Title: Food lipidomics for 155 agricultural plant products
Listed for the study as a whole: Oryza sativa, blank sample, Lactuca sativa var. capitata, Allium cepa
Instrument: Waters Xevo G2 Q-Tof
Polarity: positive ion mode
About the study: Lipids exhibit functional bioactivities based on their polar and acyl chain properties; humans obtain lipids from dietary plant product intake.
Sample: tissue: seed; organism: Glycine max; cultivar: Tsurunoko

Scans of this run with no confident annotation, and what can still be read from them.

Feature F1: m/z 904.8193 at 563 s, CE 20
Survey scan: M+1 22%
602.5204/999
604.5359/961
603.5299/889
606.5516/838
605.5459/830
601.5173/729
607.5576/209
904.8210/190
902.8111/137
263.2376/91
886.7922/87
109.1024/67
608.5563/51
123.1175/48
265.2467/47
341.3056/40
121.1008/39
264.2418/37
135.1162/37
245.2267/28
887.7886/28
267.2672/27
Composition C57H108NO6+; not identified further. The selected precursor is its M+2 isotope peak.

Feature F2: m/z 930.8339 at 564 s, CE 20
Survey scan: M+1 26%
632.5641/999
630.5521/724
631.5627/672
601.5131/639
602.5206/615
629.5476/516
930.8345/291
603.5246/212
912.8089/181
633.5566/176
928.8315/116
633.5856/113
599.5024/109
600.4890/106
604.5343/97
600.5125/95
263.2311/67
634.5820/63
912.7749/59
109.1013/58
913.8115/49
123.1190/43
Composition C59H110NO6+; not identified further. Class: Glycerolipids. The selected precursor is its M+2 isotope peak. (p = 0.97)

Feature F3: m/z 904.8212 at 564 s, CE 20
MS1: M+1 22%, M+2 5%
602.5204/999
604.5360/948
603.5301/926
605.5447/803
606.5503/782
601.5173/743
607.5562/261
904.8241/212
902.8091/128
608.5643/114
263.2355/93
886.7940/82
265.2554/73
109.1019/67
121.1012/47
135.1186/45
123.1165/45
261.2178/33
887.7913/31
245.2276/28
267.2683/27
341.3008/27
Composition C57H108NO6+; not identified further. The selected precursor is its M+2 isotope peak.

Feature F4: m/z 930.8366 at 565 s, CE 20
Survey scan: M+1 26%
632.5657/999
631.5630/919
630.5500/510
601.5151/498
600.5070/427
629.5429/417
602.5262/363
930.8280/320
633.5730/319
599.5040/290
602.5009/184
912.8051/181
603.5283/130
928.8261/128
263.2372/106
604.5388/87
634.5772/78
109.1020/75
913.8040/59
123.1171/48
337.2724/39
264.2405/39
Composition C59H110NO6+; not identified further. The selected precursor is its M+2 isotope peak. (p = 0.97)

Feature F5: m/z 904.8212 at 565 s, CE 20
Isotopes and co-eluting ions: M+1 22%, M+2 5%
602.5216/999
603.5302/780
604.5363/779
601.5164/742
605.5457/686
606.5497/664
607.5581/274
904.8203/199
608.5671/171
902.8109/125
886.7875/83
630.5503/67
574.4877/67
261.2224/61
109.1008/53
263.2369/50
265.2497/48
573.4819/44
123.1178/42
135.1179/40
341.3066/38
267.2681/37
Composition C57H108NO6+; not identified further. The selected precursor is its M+2 isotope peak.

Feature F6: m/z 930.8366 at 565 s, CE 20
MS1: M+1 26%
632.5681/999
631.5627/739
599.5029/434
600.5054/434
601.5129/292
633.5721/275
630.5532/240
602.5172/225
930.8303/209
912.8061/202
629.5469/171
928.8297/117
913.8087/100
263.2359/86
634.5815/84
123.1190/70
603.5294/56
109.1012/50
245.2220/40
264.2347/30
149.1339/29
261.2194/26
Composition C59H110NO6+; not identified further. The selected precursor is its M+2 isotope peak.

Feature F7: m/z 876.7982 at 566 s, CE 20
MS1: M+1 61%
575.4996/999 [C37H67O4+]
603.5237/618 [C38H69NO4+•]
579.5326/566 [C37H71O4+]
577.5234/388 [C37H69O4+]
876.7946/330 [C55H106NO6+ precursor]
576.5073/327 [C37H68O4+•]
604.5208/228
578.5173/157 [C36H68NO4+]
577.4874/125
604.5610/104
263.2375/91 [C18H31O+]
580.5265/78 [C36H70NO4+]
580.5645/65 [C37H74NO3+]
284.2893/55
245.2232/39
579.5791/39
321.3356/32
123.1272/31
575.4407/30
601.5276/30
604.4731/28
576.2500/26
Composition C55H106NO6+; not identified further. A better scan would help confirm this. (p = 0.97)

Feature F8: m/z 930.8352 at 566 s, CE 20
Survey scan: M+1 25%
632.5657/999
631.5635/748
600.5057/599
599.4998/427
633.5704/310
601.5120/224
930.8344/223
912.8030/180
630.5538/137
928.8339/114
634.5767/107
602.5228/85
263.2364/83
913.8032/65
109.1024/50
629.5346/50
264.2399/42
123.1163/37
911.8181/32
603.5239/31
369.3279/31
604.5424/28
Composition C59H110NO6+; not identified further. The selected precursor is its M+2 isotope peak. (p = 0.97)

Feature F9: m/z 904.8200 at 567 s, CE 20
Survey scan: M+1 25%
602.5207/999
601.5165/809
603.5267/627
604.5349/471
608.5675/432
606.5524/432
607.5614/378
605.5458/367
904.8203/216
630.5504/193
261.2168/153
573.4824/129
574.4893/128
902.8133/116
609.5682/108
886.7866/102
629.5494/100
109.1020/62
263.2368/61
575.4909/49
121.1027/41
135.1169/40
Composition C57H108NO6+; not identified further. The selected precursor is its M+2 isotope peak.

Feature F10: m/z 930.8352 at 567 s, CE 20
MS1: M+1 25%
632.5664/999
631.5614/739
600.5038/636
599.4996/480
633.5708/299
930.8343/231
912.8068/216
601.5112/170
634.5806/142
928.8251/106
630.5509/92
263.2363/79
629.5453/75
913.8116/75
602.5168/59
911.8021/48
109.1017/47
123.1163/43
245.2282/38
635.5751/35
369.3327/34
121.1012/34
Composition C59H110NO6+; not identified further. The selected precursor is its M+2 isotope peak.

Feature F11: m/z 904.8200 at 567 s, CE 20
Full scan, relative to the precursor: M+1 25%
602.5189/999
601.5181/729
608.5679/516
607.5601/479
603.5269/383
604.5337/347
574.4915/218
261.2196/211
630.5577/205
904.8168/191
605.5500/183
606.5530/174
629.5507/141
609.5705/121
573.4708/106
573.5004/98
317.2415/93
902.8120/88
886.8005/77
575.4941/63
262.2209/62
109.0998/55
Composition C57H108NO6+; not identified further. Class: Glycerolipids. The selected precursor is its M+2 isotope peak. (p = 0.97)

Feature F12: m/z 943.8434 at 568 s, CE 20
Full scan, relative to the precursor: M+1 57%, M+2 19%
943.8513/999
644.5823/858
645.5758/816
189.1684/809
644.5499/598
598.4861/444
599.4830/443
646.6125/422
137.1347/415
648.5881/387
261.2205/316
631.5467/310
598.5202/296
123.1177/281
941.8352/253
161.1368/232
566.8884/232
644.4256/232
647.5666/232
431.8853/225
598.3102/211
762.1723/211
Composition C59H111N2O6+; not identified further. Another ion of the same compound would help confirm this.

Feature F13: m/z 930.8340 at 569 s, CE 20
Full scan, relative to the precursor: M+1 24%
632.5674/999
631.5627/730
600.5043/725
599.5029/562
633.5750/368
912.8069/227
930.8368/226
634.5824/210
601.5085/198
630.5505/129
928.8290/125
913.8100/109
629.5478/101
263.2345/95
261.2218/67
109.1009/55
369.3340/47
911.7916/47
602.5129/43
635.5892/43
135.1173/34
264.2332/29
Composition C59H110NO6+; not identified further. The selected precursor is its M+2 isotope peak.

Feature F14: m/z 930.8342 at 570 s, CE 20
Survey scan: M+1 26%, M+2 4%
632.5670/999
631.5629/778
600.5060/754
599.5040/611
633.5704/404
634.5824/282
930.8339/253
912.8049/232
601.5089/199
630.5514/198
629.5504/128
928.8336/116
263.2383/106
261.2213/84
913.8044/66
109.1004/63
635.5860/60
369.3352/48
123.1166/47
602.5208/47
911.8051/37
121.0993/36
Composition C59H110NO6+; not identified further. The selected precursor is its M+2 isotope peak.

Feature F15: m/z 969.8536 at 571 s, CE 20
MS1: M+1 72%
596.4622/999
673.6299/368 [C41H85O6+]
123.1163/259 [C9H15+]
576.5136/171 [C37H68O4+•]
911.8040/167 [C59H107O6+]
567.2436/163
631.5617/163
592.5447/138 [C41H70NO+]
649.6127/134 [C42H81O4+]
672.5990/125
854.9170/125
631.5841/113 [C38H79O6+]
599.5177/100 [C38H67N2O3+]
952.7873/92
217.1544/88 [C10H21N2O3+]
320.3577/88
149.1322/79 [C11H17+]
596.5241/79 [C36H70NO5+]
Composition C61H113N2O6+; not identified further. Another ion of the same compound would help confirm this. (p = 0.97)
